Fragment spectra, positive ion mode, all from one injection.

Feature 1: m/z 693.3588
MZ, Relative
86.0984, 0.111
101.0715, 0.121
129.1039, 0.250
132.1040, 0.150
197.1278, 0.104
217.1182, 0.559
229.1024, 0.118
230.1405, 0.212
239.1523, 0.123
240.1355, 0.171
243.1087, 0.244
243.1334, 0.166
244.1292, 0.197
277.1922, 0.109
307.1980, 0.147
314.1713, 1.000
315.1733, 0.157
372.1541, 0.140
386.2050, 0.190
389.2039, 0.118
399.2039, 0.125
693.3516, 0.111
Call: By mass alone: 101.0715 C4H9N2O+. RT = 228 s

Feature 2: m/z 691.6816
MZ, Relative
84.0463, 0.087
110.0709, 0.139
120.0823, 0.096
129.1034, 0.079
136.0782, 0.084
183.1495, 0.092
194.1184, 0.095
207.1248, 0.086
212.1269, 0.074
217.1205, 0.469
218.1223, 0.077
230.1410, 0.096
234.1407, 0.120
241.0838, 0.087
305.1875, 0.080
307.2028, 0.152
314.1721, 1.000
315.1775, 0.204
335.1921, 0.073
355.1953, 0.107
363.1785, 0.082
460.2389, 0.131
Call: By mass alone: 129.1034 C6H13N2O+, 110.0709 C5H8N3+. RT = 232 s

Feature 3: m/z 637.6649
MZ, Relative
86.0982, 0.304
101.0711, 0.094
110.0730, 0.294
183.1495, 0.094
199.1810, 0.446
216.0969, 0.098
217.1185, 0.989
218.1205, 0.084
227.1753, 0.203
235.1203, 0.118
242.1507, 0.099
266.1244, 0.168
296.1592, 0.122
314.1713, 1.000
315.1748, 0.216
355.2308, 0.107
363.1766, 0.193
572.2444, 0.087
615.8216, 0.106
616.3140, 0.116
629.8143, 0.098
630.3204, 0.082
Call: By mass alone: 101.0711 C4H9N2O+. RT = 233 s

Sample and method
Source given for the study: food metagenome
Instrument: maXis
Sample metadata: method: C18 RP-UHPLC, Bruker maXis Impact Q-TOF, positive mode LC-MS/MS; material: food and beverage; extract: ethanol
Dataset: Global Foodomics dataset 3500
